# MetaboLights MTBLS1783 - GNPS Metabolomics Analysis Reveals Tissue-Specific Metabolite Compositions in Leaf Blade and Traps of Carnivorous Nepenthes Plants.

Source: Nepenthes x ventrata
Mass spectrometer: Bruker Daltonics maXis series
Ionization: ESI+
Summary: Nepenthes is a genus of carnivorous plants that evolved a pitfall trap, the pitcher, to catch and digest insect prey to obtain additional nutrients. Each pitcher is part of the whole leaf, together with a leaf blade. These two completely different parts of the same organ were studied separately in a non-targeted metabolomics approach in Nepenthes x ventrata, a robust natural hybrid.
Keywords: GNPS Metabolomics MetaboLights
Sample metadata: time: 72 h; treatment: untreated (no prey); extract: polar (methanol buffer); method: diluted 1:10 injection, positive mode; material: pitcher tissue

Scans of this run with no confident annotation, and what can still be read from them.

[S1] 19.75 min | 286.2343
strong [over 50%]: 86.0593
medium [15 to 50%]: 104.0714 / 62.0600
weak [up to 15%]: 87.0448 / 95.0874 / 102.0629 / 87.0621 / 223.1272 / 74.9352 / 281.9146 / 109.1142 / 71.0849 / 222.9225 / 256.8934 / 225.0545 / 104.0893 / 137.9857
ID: [M+H]+ of C16H31NO3; a weak lead is GABA-C12:0, CCCCCCCCCCCC(=O)NCCCC(=O)O or something close to it. A better scan would help confirm this.
Ranked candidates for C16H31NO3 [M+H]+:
- GABA-C12:0, CCCCCCCCCCCC(=O)NCCCC(=O)O 0.56
- none of these 0.44
Peaks:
- 62.0600 C2H8NO+
- 71.0849 C5H11+
- 86.0593 C4H8NO+
- 87.0448 C4H7O2+ (C12H25NO lost)
- 104.0714 C4H10NO2+ (C12H22O lost)

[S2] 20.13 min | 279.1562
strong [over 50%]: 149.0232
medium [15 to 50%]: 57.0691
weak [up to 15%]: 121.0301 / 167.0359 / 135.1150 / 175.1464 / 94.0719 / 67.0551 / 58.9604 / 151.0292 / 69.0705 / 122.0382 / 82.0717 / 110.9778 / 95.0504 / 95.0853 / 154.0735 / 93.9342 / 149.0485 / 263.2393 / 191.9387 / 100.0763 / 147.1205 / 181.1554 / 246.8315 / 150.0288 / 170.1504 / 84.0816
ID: C16H23O4+; most likely C16H22O4 as [M+H]+. No structure assigned. A better scan would help confirm this.
Ranked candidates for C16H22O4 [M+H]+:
- Diisobutyl phthalate, CC(C)COC(=O)c1ccccc1C(=O)OCC(C)C 0.08
- Dibutyl phthalate, CCCCOC(=O)c1ccccc1C(=O)OCCCC 0.04
- Butyl isobutyl phthalate, CCCCOC(=O)c1ccccc1C(=O)OCC(C)C 0.04
- none of these 0.84
Peaks:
- 57.0691 C4H9+
- 67.0551 C5H7+
- 69.0705 C5H9+
- 95.0853 C7H11+ (C9H12O4 lost)
- 149.0232 C8H5O3+ (C8H18O lost)
- 175.1464 C13H19+ (C3H4O4 lost)

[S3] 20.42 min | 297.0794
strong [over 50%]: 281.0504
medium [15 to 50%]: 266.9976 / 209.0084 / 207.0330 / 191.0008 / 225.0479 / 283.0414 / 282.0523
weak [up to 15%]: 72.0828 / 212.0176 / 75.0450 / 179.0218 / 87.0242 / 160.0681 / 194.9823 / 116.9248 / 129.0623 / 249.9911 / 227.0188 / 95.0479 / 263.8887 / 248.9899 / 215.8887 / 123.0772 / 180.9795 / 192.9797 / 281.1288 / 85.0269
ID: Likely Fluzinamide, CNC(=O)N1CC(Oc2cccc(C(F)(F)F)c2)C1 or a close isomer (C12H13F3N2O2, [M+Na]+). A better scan would help confirm this.
Ranked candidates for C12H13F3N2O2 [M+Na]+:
- Fluzinamide, CNC(=O)N1CC(Oc2cccc(C(F)(F)F)c2)C1 0.40
- none of these 0.60
Peaks:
- 75.0450 C3H7O2+
- 87.0242 C4H4FO+
- 95.0479 C6H7O+
- 123.0772 C6H12NaO+ (C6HF3N2O lost)
- 179.0218 C6H5FN2NaO2+ (C6H8F2 lost)
- 207.0330 C8H6F2N2NaO+ (C4H7FO lost)
- 281.0504 C11H9F3N2NaO2+ (CH4 lost)
